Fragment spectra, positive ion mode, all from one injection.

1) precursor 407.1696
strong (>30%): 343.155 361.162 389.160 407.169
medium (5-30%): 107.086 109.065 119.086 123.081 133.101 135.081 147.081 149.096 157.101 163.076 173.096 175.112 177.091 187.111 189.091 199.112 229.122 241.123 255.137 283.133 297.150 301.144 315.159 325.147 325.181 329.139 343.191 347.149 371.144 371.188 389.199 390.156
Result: Likely formula C21H26O8 ([M+H]+, ion C21H27O8+). Confidence 0.83. Elutes at 356 s.
Annotated peaks: 407.169 C21H27O8+ precursor; 389.160 C21H25O7+ loss of H2O; 347.149 C19H23O6+ loss of C2H4O2; 343.155 C20H23O5+ loss of CH2O2 + H2O; 329.139 C19H21O5+ loss of C2H6O3; 315.159 C19H23O4+ loss of C2H4O4; 301.144 C18H21O4+; 297.150 C19H21O3+; 283.133 C18H19O3+; 255.137 C17H19O2+; 241.123 C16H17O2+; 229.122 C15H17O2+; 199.112 C14H15O+; 189.091 C12H13O2+; 187.111 C13H15O+; 177.091 C11H13O2+; 175.112 C12H15O+; 163.076 C10H11O2+; 157.101 C12H13+; 147.081 C10H11O+; 119.086 C9H11+; 109.065 C7H9O+; 107.086 C8H11+

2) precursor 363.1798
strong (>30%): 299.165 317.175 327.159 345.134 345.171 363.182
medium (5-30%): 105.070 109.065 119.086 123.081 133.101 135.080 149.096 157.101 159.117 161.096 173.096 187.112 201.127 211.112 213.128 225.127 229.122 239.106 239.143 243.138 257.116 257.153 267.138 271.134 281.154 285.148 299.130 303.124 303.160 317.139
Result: Likely formula C20H26O6 ([M+H]+, ion C20H27O6+). Confidence 0.90. Elutes at 356 s.
Annotated peaks: 363.182 C20H27O6+ precursor; 345.171 C20H25O5+ loss of H2O; 327.159 C20H23O4+ loss of 2 H2O; 317.175 C19H25O4+ loss of CH2O2; 317.139 C18H21O5+ loss of C2H6O; 303.160 C18H23O4+ loss of C2H4O2; 299.165 C19H23O3+ loss of CH2O2 + H2O; 285.148 C18H21O3+ loss of C2H6O3; 281.154 C19H21O2+ loss of CH6O4; 271.134 C17H19O3+ loss of C3H8O3; 267.138 C18H19O2+ loss of C2H8O4; 257.153 C17H21O2+; 243.138 C16H19O2+; 239.143 C17H19O+; 229.122 C15H17O2+; 225.127 C16H17O+; 213.128 C15H17O+; 211.112 C15H15O+; 201.127 C14H17O+; 187.112 C13H15O+; 157.101 C12H13+; 119.086 C9H11+; 109.065 C7H9O+; 105.070 C8H9+

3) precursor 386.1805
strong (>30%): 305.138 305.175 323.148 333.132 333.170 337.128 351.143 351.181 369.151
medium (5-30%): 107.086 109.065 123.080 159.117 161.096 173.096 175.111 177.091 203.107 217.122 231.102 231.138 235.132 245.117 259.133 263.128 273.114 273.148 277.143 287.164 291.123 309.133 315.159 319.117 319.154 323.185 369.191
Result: Likely formula C18H24O8 ([M+NH4]+, ion C18H28NO8+). Confidence 0.95. Elutes at 359 s.
Annotated peaks: 337.128 C17H21O7+ loss of CH7NO; 323.148 C17H23O6+ loss of CH5NO2; 319.117 C17H19O6+ loss of CH9NO2; 309.133 C16H21O6+ loss of C2H7NO2; 305.138 C17H21O5+ loss of CH7NO3; 291.123 C16H19O5+ loss of C2H9NO3; 277.143 C16H21O4+; 273.148 C17H21O3+; 263.128 C15H19O4+; 259.133 C16H19O3+; 245.117 C15H17O3+; 231.138 C15H19O2+; 217.122 C14H17O2+; 203.107 C13H15O2+; 177.091 C11H13O2+; 175.111 C12H15O+; 109.065 C7H9O+; 107.086 C8H11+

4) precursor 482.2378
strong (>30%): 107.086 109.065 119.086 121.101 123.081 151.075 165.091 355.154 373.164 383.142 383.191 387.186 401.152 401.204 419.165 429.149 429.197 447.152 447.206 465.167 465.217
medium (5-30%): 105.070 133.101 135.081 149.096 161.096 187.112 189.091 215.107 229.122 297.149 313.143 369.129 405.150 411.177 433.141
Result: Composition C24H36NO9+; not identified further. Elutes at 366 s.

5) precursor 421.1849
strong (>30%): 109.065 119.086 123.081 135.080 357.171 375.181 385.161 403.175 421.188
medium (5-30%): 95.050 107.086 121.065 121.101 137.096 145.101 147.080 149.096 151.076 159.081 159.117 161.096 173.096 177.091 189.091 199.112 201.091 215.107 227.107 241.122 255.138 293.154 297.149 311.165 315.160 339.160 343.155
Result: Likely formula C22H28O8 ([M+H]+, ion C22H29O8+). Confidence 0.85. Elutes at 364 s.
Ranked candidates for C22H28O8 [M+H]+: COC1=C(OC)C(=O)C2(C)C(C1)CC1OC(=O)CC3C(CO)=C(OC)C(=O)C2C13C 10%; COC1=CC(C)C2CC3OC(=O)C(O)C4(O)C(C)=C(OC)C(=O)C(C2(C)C1=O)C34C (in silico) 5%; not listed 85%
Annotated peaks: 421.188 C22H29O8+ precursor; 403.175 C22H27O7+ loss of H2O; 375.181 C21H27O6+ loss of CH2O2; 357.171 C21H25O5+ loss of CH2O2 + H2O; 339.160 C21H23O4+ loss of CH6O4; 315.160 C19H23O4+; 297.149 C19H21O3+; 293.154 C20H21O2+; 255.138 C17H19O2+; 241.122 C16H17O2+; 227.107 C15H15O2+; 215.107 C14H15O2+; 201.091 C13H13O2+; 199.112 C14H15O+; 189.091 C12H13O2+; 177.091 C11H13O2+; 159.081 C11H11O+; 151.076 C9H11O2+; 147.080 C10H11O+; 137.096 C9H13O+; 121.065 C8H9O+; 119.086 C9H11+; 109.065 C7H9O+; 107.086 C8H11+; 95.050 C6H7O+

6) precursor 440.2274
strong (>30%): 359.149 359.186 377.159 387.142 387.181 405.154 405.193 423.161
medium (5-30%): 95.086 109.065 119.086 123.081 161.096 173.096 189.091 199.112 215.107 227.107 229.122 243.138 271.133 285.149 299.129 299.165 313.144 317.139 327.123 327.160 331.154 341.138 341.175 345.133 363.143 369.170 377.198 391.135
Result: Likely formula C22H30O8 ([M+NH4]+, ion C22H34NO8+). Confidence 0.92. Elutes at 360 s.
Annotated peaks: 387.181 C22H27O6+ loss of 2 H2O + NH3; 377.159 C20H25O7+ loss of C2H9NO; 369.170 C22H25O5+ loss of H9NO3; 363.143 C19H23O7+ loss of C3H11NO; 359.186 C21H27O5+ loss of CH7NO3; 359.149 C20H23O6+ loss of C2H11NO2; 345.133 C19H21O6+ loss of C3H13NO2; 341.175 C21H25O4+ loss of CH9NO4; 341.138 C20H21O5+ loss of C2H13NO3; 331.154 C19H23O5+; 327.160 C20H23O4+; 327.123 C19H19O5+; 313.144 C19H21O4+; 299.165 C19H23O3+; 243.138 C16H19O2+; 229.122 C15H17O2+; 227.107 C15H15O2+; 215.107 C14H15O2+; 199.112 C14H15O+; 189.091 C12H13O2+; 119.086 C9H11+; 109.065 C7H9O+; 95.086 C7H11+

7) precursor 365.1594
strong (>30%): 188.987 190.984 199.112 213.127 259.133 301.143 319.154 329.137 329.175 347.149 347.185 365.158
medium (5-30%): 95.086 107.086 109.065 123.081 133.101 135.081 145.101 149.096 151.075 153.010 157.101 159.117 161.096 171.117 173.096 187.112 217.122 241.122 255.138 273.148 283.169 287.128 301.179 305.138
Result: Likely formula C19H24O7 ([M+H]+, ion C19H25O7+). Confidence 0.85. Elutes at 363 s.
Annotated peaks: 365.158 C19H25O7+ precursor; 347.149 C19H23O6+ loss of H2O; 319.154 C18H23O5+ loss of CH2O2; 305.138 C17H21O5+ loss of C2H4O2; 301.143 C18H21O4+ loss of CH2O2 + H2O; 287.128 C17H19O4+ loss of C2H6O3; 273.148 C17H21O3+ loss of C2H4O4; 259.133 C16H19O3+; 255.138 C17H19O2+; 241.122 C16H17O2+; 217.122 C14H17O2+; 213.127 C15H17O+; 199.112 C14H15O+; 187.112 C13H15O+; 171.117 C13H15+; 157.101 C12H13+; 151.075 C9H11O2+; 109.065 C7H9O+; 107.086 C8H11+; 95.086 C7H11+

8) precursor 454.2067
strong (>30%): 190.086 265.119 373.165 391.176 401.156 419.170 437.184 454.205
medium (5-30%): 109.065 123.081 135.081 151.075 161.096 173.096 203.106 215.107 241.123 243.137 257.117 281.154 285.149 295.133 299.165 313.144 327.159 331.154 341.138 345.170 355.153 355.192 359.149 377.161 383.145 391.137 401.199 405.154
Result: Ion formula probably C22H32NO9+. Confidence 0.53. Elutes at 356 s.
Annotated peaks: 454.205 C22H32NO9+ precursor; 419.170 C22H27O8+ loss of H2O + NH3; 405.154 C21H25O8+ loss of CH7NO; 391.176 C21H27O7+ loss of CH5NO2; 373.165 C21H25O6+ loss of CH7NO3; 359.149 C20H23O6+ loss of C2H9NO3; 355.153 C21H23O5+ loss of CH9NO4; 345.170 C20H25O5+; 341.138 C20H21O5+; 331.154 C19H23O5+; 327.159 C20H23O4+; 313.144 C19H21O4+; 299.165 C19H23O3+; 295.133 C19H19O3+; 285.149 C18H21O3+; 281.154 C19H21O2+; 257.117 C16H17O3+; 243.137 C16H19O2+; 241.123 C16H17O2+; 215.107 C14H15O2+; 203.106 C13H15O2+; 190.086 C11H12NO2+; 151.075 C9H11O2+; 109.065 C7H9O+

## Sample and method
Source given for the study: environmental samples
Acquired on: Q Exactive
Preparation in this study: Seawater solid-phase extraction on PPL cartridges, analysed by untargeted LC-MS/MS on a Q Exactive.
Extract: PPL solid-phase extraction
Material: coastal sea water DOM
Project: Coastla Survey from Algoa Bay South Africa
